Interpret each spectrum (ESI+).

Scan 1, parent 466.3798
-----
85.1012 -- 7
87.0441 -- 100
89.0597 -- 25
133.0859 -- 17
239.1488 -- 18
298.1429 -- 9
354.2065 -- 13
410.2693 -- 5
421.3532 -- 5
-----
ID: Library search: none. No formula scored well. Low-mass fragments fit 89.0597 C4H9O2+, 87.0441 C4H7O2+, 85.1012 C6H13+. Retention 13.2 min.

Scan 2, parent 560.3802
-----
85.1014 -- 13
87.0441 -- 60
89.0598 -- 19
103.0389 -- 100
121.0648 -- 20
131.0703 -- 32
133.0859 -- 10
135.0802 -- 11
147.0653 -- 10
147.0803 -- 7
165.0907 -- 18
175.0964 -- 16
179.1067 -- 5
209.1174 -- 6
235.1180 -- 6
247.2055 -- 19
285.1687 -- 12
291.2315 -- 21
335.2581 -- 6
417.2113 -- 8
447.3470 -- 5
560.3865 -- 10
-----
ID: Tentatively CCCCCCCCCc1ccc(OCCOCCOCCOCCOCCOCCOCC(=O)O)cc1 or a related isomer (C29H50O9, [M+NH4]+). Retention 13.3 min.
Fragment ions: 447.3470 C28H47O4+ loss of CH7NO5; 417.2113 C20H33O9+ loss of C9H21N; 335.2581 C21H35O3+; 291.2315 C19H31O2+; 285.1687 C15H25O5+; 247.2055 C17H27O+; 235.1180 C10H19O6+; 209.1174 C12H17O3+; 179.1067 C11H15O2+; 175.0964 C8H15O4+; 165.0907 C10H13O2+; 147.0803 C10H11O+; 147.0653 C6H11O4+; 135.0802 C9H11O+; 133.0859 C6H13O3+; 131.0703 C6H11O3+; 121.0648 C8H9O+; 103.0389 C4H7O3+; 89.0598 C4H9O2+; 87.0441 C4H7O2+; 85.1014 C6H13+
Ranked candidates for C29H50O9 [M+NH4]+: 0.36 CCCCCCCCCc1ccc(OCCOCCOCCOCCOCCOCCOCC(=O)O)cc1; 0.08 CCC(C)CCC(CC)c1ccc(OCCOCCOCCOCCOCCOCCOCC(=O)O)cc1; 0.56 other

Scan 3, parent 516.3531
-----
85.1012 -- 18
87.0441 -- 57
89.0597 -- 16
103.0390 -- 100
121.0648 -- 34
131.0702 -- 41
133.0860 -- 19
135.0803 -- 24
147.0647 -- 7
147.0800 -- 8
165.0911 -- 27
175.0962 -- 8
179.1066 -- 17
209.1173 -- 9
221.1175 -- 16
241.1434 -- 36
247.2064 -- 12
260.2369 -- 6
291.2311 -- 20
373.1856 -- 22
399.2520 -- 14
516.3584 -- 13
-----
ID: Tentatively CCCCCCCCCc1ccc(OCCOCCOCCOCCOCCOCC(=O)O)cc1 or a related isomer (C27H46O8, [M+NH4]+). Retention 13.3 min.
Fragment ions: 516.3584 C27H50NO8+ (precursor); 399.2520 C25H35O4+ loss of C2H15NO4; 373.1856 C18H29O8+ loss of C9H21N; 291.2311 C19H31O2+; 260.2369 C18H30N+; 247.2064 C17H27O+; 241.1434 C13H21O4+; 221.1175 C13H17O3+; 209.1173 C12H17O3+; 179.1066 C11H15O2+; 175.0962 C8H15O4+; 165.0911 C10H13O2+; 147.0800 C10H11O+; 147.0647 C6H11O4+; 135.0803 C9H11O+; 131.0702 C6H11O3+; 121.0648 C8H9O+; 103.0390 C4H7O3+; 87.0441 C4H7O2+; 85.1012 C6H13+
Ranked candidates for C27H46O8 [M+NH4]+: 0.42 CCCCCCCCCc1ccc(OCCOCCOCCOCCOCCOCC(=O)O)cc1; 0.08 CCC(C)CCC(CC)c1ccc(OCCOCCOCCOCCOCCOCC(=O)O)cc1; 0.50 other
